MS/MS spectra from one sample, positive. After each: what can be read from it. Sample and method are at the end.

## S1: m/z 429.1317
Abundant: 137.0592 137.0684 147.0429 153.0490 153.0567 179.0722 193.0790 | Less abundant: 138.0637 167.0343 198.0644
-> Candidate ion formulas, none certain: C18H25N2O8S+ (score 0.08, explains 93%). RT 0.2 min. CE 20.

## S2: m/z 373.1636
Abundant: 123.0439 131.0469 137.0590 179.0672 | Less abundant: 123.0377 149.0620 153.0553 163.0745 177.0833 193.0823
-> Ion C21H25O6+, likely [M+H]+ of C21H24O6; structure open. This scan alone may not settle the call. Confidence 0.74. RT 0.3 min. CE 20.
Peak assignments: 163.0745 = C10H11O2+ | 153.0553 = C8H9O3+ | 137.0590 = C8H9O2+ | 123.0439 = C7H7O2+

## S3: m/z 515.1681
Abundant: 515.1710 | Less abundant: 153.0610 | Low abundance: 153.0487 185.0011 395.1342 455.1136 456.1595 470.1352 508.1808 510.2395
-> The ion is C25H32KO9+. This ion alone may not settle the call. RT 0.3 min. CE 20.

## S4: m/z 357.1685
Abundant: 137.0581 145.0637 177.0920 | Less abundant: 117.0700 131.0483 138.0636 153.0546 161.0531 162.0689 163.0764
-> The ion is C21H25O5+. Likely class: Diarylheptanoids. Confidence 1.00. RT 0.3 min. CE 20.
Peak assignments: 177.0920 = C11H13O2+ | 163.0764 = C10H11O2+ | 153.0546 = C8H9O3+ | 145.0637 = C10H9O+ | 131.0483 = C9H7O+ | 117.0700 = C9H9+

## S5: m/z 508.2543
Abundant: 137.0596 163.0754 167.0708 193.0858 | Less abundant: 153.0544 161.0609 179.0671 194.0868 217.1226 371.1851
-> Tentatively COc1cc(CCC(CC(CCc2cc(OC)c(O)c(OC)c2)OC(C)=O)OC(C)=O)ccc1O (C26H34O9, [M+NH4]+). Likely class: Diarylheptanoids. Confidence 0.53. RT 0.4 min. CE 20.
Peak assignments: 371.1851 = C22H27O5+ | 217.1226 = C14H17O2+ | 193.0858 = C11H13O3+ | 167.0708 = C9H11O3+ | 163.0754 = C10H11O2+ | 161.0609 = C10H9O2+ | 153.0544 = C8H9O3+ | 137.0596 = C8H9O2+
Candidates for C26H34O9 [M+NH4]+, with the chance of each: COc1cc(CCC(CC(CCc2cc(OC)c(O)c(OC)c2)OC(C)=O)OC(C)=O)ccc1O 53% | none of these 47%

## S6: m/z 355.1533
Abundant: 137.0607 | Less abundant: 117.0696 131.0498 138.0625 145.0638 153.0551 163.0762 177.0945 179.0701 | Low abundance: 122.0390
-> Tentatively Tetrahydrocurcumin, COc1cc(CCC(=O)CC(=O)CCc2ccc(O)c(OC)c2)ccc1O (C21H24O6, [M+H-H2O]+). Confidence 0.58. RT 0.4 min. CE 20.
Peak assignments: 179.0701 = C10H11O3+ | 163.0762 = C10H11O2+ | 153.0551 = C8H9O3+ | 145.0638 = C10H9O+ | 137.0607 = C8H9O2+ | 131.0498 = C9H7O+ | 117.0696 = C9H9+
Candidates for C21H24O6 [M+H-H2O]+, with the chance of each: Tetrahydrocurcumin, COc1cc(CCC(=O)CC(=O)CCc2ccc(O)c(OC)c2)ccc1O 58% | 1,7-bis(3-hydroxy-4-methoxyphenyl)heptane-3,5-dione, COc1ccc(CCC(=O)CC(=O)CCc2ccc(OC)c(O)c2)cc1O 11% | COc1ccc(CCC(=O)CC(=O)CCc2ccc(O)c(OC)c2)cc1O 11% | COc1cc(CCC(=O)CC(=O)CCc2ccc(O)c(CO)c2)ccc1O 4% | none of these 16%

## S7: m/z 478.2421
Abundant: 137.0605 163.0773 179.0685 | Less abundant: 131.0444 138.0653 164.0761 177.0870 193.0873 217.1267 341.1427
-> Tentative composition C25H36NO8+. This spectrum alone may not be enough to confirm it. RT 0.4 min. CE 20.

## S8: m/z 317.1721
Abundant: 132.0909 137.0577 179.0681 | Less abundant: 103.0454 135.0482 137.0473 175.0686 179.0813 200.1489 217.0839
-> Tentative composition C14H25N2O6+. This spectrum alone may not be enough to confirm it. Some main peaks are unassigned, so the spectrum may be mixed. RT 0.5 min. CE 20.

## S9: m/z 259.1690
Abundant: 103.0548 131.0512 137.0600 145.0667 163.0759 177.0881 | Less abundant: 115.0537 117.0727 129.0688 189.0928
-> The ion is C17H23O2+. This scan alone may not settle the call. Confidence 0.96. RT 0.6 min. CE 20.
Peak assignments: 189.0928 = C12H13O2+ | 163.0759 = C10H11O2+ | 137.0600 = C8H9O2+ | 129.0688 = C10H9+ | 115.0537 = C9H7+ | 103.0548 = C8H7+

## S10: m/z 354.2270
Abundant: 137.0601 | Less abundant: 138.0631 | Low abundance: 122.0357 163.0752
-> Tentative composition C19H32NO5+. Confidence 0.60. RT 0.6 min. CE 20.
Peak assignments: 137.0601 = C8H9O2+
Candidates for C19H28O5 [M+NH4]+, with the chance of each: [6]-Gingerol monoacetate, CCCCCC(CC(=O)CCc1ccc(O)c(OC)c1)OC(C)=O 21% | CCCCCC(=O)C(CCO)C(=O)CCc1ccc(O)c(OC)c1 3% | none of these 76%

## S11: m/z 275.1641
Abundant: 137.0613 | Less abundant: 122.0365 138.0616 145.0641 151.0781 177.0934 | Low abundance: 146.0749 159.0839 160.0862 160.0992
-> Tentative composition C17H23O3+. This scan alone may not settle the call. Confidence 0.69. RT 0.8 min. CE 20.
Peak assignments: 145.0641 = C10H9O+ | 137.0613 = C8H9O2+

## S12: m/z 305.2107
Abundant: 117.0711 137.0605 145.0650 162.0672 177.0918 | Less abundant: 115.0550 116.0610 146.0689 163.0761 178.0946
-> Likely 8-Gingerol, CCCCCCCC(O)CC(=O)CCc1ccc(O)c(OC)c1 (C19H30O4, [M+H-H2O]+). Likely class: Phenols. Confidence 0.73. RT 0.9 min. CE 20.
Peak assignments: 177.0918 = C11H13O2+ | 163.0761 = C10H11O2+ | 145.0650 = C10H9O+ | 137.0605 = C8H9O2+ | 117.0711 = C9H9+ | 115.0550 = C9H7+
Candidates for C19H30O4 [M+H-H2O]+, with the chance of each: 8-Gingerol, CCCCCCCC(O)CC(=O)CCc1ccc(O)c(OC)c1 73% | none of these 27%

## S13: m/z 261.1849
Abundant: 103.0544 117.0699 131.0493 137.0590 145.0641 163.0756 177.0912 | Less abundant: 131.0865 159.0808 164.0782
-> Tentatively Paradol, CCCCCCCC(=O)CCc1ccc(O)c(OC)c1 (C17H26O3, [M+H-H2O]+). Likely class: Phenols. Confidence 0.65. RT 1.0 min. CE 20.
Peak assignments: 177.0912 = C11H13O2+ | 163.0756 = C10H11O2+ | 159.0808 = C11H11O+ | 145.0641 = C10H9O+ | 137.0590 = C8H9O2+ | 131.0865 = C10H11+ | 131.0493 = C9H7O+ | 117.0699 = C9H9+ | 103.0544 = C8H7+
Candidates for C17H26O3 [M+H-H2O]+, with the chance of each: Paradol, CCCCCCCC(=O)CCc1ccc(O)c(OC)c1 65% | none of these 35%

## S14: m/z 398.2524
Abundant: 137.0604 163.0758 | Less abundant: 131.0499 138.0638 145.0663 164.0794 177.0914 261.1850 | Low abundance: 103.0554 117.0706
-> Tentatively Diacetoxy-6-gingerdiol, CCCCCC(CC(CCc1ccc(O)c(OC)c1)OC(C)=O)OC(C)=O or a related isomer (C21H32O6, [M+NH4]+). Likely class: Fatty Acyls. Confidence 0.65. RT 1.0 min. CE 20.
Peak assignments: 261.1850 = C17H25O2+ | 177.0914 = C11H13O2+ | 163.0758 = C10H11O2+ | 145.0663 = C10H9O+ | 137.0604 = C8H9O2+ | 131.0499 = C9H7O+
Candidates for C21H32O6 [M+NH4]+, with the chance of each: Diacetoxy-6-gingerdiol, CCCCCC(CC(CCc1ccc(O)c(OC)c1)OC(C)=O)OC(C)=O 65% | none of these 35%

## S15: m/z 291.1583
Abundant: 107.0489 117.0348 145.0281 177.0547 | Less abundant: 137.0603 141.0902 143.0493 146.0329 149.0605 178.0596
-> Likely 1-Dehydro-[6]-gingerdione, CCCCCC(O)=CC(=O)C=Cc1ccc(O)c(OC)c1 (C17H22O4, [M+H]+). Confidence 0.72. RT 1.1 min. CE 20.
Peak assignments: 177.0547 = C10H9O3+ feruloyl acylium | 149.0605 = C9H9O2+ | 145.0281 = C9H5O2+ | 143.0493 = C10H7O+ | 141.0902 = C8H13O2+ | 137.0603 = C8H9O2+ | 117.0348 = C8H5O+ | 107.0489 = C7H7O+
Candidates for C17H22O4 [M+H]+, with the chance of each: 1-Dehydro-[6]-gingerdione, CCCCCC(O)=CC(=O)C=Cc1ccc(O)c(OC)c1 72% | none of these 28%

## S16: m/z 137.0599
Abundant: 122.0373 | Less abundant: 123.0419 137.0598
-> Tentative composition C8H9O2+. This scan alone may not settle the call. Confidence 0.87. RT 1.1 min. CE 20.
Candidates for C8H8O2 [M+H]+, with the chance of each: 5-methyl-2H-furo[2,3-c]pyran, CC1=CC2=CCOC2=CO1 11% | 2,7-dimethyl-6-oxabicyclo[3.1.1]hepta-1,3,5(7)-trien-3-ol, Cc1c(O)cc2c(C)c1O2 3% | 7-methyl-2H-furo[2,3-c]pyran, CC1=C2OCC=C2C=CO1 3% | none of these 83%

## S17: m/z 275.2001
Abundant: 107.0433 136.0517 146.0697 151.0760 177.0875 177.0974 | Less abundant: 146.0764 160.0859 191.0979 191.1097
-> Tentative composition C18H27O2+. This scan alone may not settle the call. Some main peaks are unassigned, so the spectrum may be mixed. RT 1.2 min. CE 20.

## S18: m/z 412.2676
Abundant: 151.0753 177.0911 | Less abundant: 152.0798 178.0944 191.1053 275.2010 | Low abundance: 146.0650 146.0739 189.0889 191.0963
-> Likely CCCCCC(CC(CCc1ccc(OC)c(OC)c1)OC(C)=O)OC(C)=O or a close isomer (C22H34O6, [M+NH4]+). Likely class: Fatty Acyls. Confidence 0.75. RT 1.2 min. CE 20.
Peak assignments: 275.2010 = C18H27O2+ | 191.1053 = C12H15O2+ | 177.0911 = C11H13O2+ | 151.0753 = C9H11O2+
Candidates for C22H34O6 [M+NH4]+, with the chance of each: CCCCCC(CC(CCc1ccc(OC)c(OC)c1)OC(C)=O)OC(C)=O 75% | none of these 25%

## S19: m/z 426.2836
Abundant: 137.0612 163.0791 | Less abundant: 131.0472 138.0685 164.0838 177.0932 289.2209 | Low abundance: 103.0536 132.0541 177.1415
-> Tentative composition C23H40NO6+. This scan alone may not settle the call. Confidence 0.76. RT 1.5 min. CE 20.
Peak assignments: 137.0612 = C8H9O2+ | 103.0536 = C8H7+

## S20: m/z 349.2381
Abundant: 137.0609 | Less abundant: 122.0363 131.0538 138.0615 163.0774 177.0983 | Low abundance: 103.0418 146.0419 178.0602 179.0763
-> Tentative composition C21H33O4+. This ion alone may not settle the call. Confidence 0.67. RT 1.5 min. CE 20.
Peak assignments: 137.0609 = C8H9O2+

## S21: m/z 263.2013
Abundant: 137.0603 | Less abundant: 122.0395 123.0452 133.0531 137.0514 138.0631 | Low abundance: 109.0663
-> Tentative composition C17H27O2+. Confidence 0.69. RT 1.6 min. CE 20.
Peak assignments: 137.0603 = C8H9O2+
Candidates, with the chance of each: 4-(3-hydroxydecyl)-2-methoxyphenol, CCCCCCCC(O)CCc1ccc(O)c(OC)c1 as [M+H-H2O]+ 14% | 4-[(E)-dec-3-enyl]-2-methoxyphenol, CCCCCCC=CCCc1ccc(O)c(OC)c1 as [M+H]+ 14% | none of these 72%

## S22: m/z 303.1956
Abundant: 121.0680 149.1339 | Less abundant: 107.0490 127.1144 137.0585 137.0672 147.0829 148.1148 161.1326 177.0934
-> Tentative composition C19H27O3+. Some main peaks are unassigned, so the spectrum may be mixed. RT 1.6 min. CE 20.

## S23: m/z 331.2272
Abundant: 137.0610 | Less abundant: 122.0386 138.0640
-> Tentative composition C21H31O3+. Confidence 0.56. RT 1.6 min. CE 20.
Peak assignments: 137.0610 = C8H9O2+
Candidates for C21H32O4 [M+H-H2O]+, with the chance of each: [10]-Gingerdione, CCCCCCCCCC(=O)CC(=O)CCc1ccc(O)c(OC)c1 6% | 6-hydroxy-1-(4-hydroxy-3-methoxyphenyl)tetradec-4-en-3-one, CCCCCCCCC(O)C=CC(=O)CCc1ccc(O)c(OC)c1 5% | none of these 89%

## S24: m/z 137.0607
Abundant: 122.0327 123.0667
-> Tentative composition C8H9O2+. May be an in-source fragment. Some main peaks are unassigned, so the spectrum may be mixed. RT 1.7 min. CE 20.

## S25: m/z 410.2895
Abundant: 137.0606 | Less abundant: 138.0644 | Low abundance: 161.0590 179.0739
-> Tentative composition C23H40NO5+. Confidence 0.81. RT 1.7 min. CE 20.
Peak assignments: 137.0606 = C8H9O2+

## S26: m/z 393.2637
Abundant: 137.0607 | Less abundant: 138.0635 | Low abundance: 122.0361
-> Tentative composition C23H37O5+. Confidence 0.81. RT 1.7 min. CE 20.
Peak assignments: 137.0607 = C8H9O2+

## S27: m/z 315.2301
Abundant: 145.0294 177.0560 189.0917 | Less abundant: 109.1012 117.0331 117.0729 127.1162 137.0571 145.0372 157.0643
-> The ion is C21H31O2+. This ion alone may not settle the call. Some main peaks are unassigned, so the spectrum may be mixed. RT 1.7 min. CE 20.

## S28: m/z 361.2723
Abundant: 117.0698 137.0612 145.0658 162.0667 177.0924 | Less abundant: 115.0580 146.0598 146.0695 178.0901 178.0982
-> Tentatively 5-ethoxy-1-(4-hydroxy-3-methoxyphenyl)tetradecan-3-one, CCCCCCCCCC(CC(=O)CCc1ccc(O)c(OC)c1)OCC or a related isomer (C23H38O4, [M+H-H2O]+). Likely class: Phenols. Confidence 0.52. RT 1.9 min. CE 20.
Peak assignments: 177.0924 = C11H13O2+ | 145.0658 = C10H9O+ | 137.0612 = C8H9O2+ | 117.0698 = C9H9+
Candidates for C23H38O4 [M+H-H2O]+, with the chance of each: CCCCCCCCCCCC(O)CC(=O)CCc1ccc(O)c(OC)c1 30% | 5-ethoxy-1-(4-hydroxy-3-methoxyphenyl)tetradecan-3-one, CCCCCCCCCC(CC(=O)CCc1ccc(O)c(OC)c1)OCC 24% | none of these 46%

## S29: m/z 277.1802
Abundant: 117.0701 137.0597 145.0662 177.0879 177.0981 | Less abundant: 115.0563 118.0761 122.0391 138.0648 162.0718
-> Tentatively 6-Gingerol, CCCCCC(O)CC(=O)CCc1ccc(O)c(OC)c1 or a related isomer (C17H26O4, [M+H-H2O]+). This scan alone may not settle the call. Confidence 0.62. RT 2.1 min. CE 20.
Peak assignments: 145.0662 = C10H9O+ | 137.0597 = C8H9O2+ | 117.0701 = C9H9+
Candidates for C17H26O4 [M+H-H2O]+, with the chance of each: 6-Gingerol, CCCCCC(O)CC(=O)CCc1ccc(O)c(OC)c1 38% | none of these 62%

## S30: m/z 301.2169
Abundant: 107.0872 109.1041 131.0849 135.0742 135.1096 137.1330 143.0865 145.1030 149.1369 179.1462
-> The ion is C20H29O2+. This scan alone may not settle the call. Some main peaks are unassigned, so the spectrum may be mixed. RT 2.1 min. CE 20.

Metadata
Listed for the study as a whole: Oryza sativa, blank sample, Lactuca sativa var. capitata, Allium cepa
Instrument: Waters Xevo G2 Q-Tof
Run details: tissue: rhizome; organism: Zingiber officinale
Project: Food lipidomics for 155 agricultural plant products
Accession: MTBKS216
